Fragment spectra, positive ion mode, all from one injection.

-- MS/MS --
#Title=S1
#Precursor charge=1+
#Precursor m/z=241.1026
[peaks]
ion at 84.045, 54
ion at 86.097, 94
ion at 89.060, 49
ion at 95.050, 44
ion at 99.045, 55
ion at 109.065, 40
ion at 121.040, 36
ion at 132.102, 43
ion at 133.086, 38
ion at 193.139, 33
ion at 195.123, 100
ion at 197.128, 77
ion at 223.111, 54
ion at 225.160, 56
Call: Fragments with one fitting formula: 109.065 C7H9O+, 99.045 C5H7O2+, 95.050 C6H7O+, 89.060 C4H9O2+, 86.097 C5H12N+, 84.045 C4H6NO+. No confident formula. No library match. Elutes at 0.7 min.

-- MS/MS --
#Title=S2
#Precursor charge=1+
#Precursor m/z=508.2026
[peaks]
ion at 120.081, 98 = C8H10N+
ion at 121.084, 10
ion at 131.049, 3
ion at 166.086, 100 = C9H12NO2+
ion at 167.090, 12
Call: Tentative composition C21H34NO13+. This ion alone may not settle the call. (p = 0.58). Elutes at 0.6 min.

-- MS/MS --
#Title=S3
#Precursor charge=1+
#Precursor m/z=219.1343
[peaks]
ion at 82.066, 18 = C5H8N+
ion at 86.097, 42 = C5H12N+
ion at 94.066, 22 = C6H8N+
ion at 95.061, 70 = C5H7N2+
ion at 100.076, 5 = C5H10NO+
ion at 132.081, 9
ion at 132.102, 47 = C6H14NO2+ loss of C3H5NO2
ion at 152.989, 6
ion at 173.128, 44 = C8H17N2O2+ loss of CH2O2
ion at 174.132, 5
ion at 175.087, 8
ion at 176.118, 100
ion at 177.122, 9
ion at 219.134, 12 = C9H19N2O4+ (precursor)
Call: Composition C9H19N2O4+; not identified further. Likely class: Carboxylic acids and derivatives. (p = 1.00). Elutes at 0.5 min.

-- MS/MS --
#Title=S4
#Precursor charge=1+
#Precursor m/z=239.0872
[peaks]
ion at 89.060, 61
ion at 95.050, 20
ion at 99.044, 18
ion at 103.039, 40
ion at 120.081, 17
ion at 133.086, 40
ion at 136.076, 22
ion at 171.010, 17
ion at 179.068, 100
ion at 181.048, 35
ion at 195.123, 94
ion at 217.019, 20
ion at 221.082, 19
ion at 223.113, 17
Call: Fragments with one fitting formula: 133.086 C6H13O3+, 120.081 C8H10N+, 103.039 C4H7O3+, 95.050 C6H7O+. No confident formula. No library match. Elutes at 0.7 min.

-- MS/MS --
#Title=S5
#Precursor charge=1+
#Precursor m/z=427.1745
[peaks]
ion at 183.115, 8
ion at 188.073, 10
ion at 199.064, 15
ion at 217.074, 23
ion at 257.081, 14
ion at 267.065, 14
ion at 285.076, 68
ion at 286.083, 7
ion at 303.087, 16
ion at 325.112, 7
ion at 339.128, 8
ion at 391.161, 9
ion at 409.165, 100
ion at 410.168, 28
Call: Mass differences fit H2O to 409.165. No confident formula. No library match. Elutes at 1.0 min.

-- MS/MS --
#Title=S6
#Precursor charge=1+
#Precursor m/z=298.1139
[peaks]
ion at 121.040, 3
ion at 136.076, 4
ion at 152.057, 100 = C5H6N5O+
ion at 153.061, 6
ion at 166.072, 20 = C6H8N5O+
Call: Tentative composition C11H16N5O5+. (p = 0.65). Elutes at 0.6 min.

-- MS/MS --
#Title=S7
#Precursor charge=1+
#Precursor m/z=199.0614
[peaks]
ion at 95.050, 41 = C6H7O+
ion at 99.044, 15 = C5H7O2+
ion at 109.065, 9 = C7H9O+ loss of C2H2O4
ion at 123.044, 30 = C7H7O2+ loss of C2H4O3
ion at 135.081, 10
ion at 139.075, 14
ion at 140.047, 100 = C7H8O3+•
ion at 141.091, 14
ion at 155.070, 26 = C8H11O3+ loss of CO2
ion at 163.075, 10
ion at 164.073, 13
ion at 171.085, 29
ion at 181.086, 11
ion at 199.063, 13
Call: [M+H]+ of C9H10O5; a weak lead is Syringic acid, COc1cc(C(=O)O)cc(OC)c1O or something close to it. Likely class: Benzene and substituted derivatives. (p = 0.53). Elutes at 0.9 min.
Candidates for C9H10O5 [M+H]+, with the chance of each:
- Syringic acid, COc1cc(C(=O)O)cc(OC)c1O (0.33)
- 3-Hydroxy-4,5-dimethoxybenzoic acid, COc1cc(C(=O)O)cc(O)c1OC (0.16)
- something else (0.51)

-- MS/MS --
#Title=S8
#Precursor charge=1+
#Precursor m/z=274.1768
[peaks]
ion at 86.097, 100 = C5H12N+
ion at 99.057, 15
ion at 113.071, 31 = C5H9N2O+
ion at 117.066, 34 = C4H9N2O2+
ion at 132.102, 61 = C6H14NO2+
ion at 145.061, 37 = C5H9N2O3+
ion at 157.134, 34 = C8H17N2O+
ion at 185.131, 14
ion at 211.144, 84 = C11H19N2O2+ loss of CH5NO2
ion at 215.089, 42
ion at 239.140, 19 = C12H19N2O3+ loss of H2O + NH3
ion at 257.150, 93 = C12H21N2O4+ loss of NH3
ion at 258.152, 17
ion at 259.144, 19
Call: C12H24N3O4+; most likely C12H23N3O4 as [M+H]+. No structure assigned. This scan alone may not settle the call. (p = 0.71). Elutes at 0.7 min.
Candidates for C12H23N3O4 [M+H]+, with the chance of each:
- Ala-Ala-Ile, CCC(C)C(NC(=O)C(C)NC(=O)C(C)N)C(=O)O (0.09)
- Ala-Ala-Leu, CC(C)CC(NC(=O)C(C)NC(=O)C(C)N)C(=O)O (0.03)
- something else (0.88)

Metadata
Listed for the study as a whole: Homo sapiens, environmental samples
Mass spectrometer: Orbitrap (Q-Exactive)
Study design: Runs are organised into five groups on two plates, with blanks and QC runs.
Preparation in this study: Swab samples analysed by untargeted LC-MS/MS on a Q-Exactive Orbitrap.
Material: swab
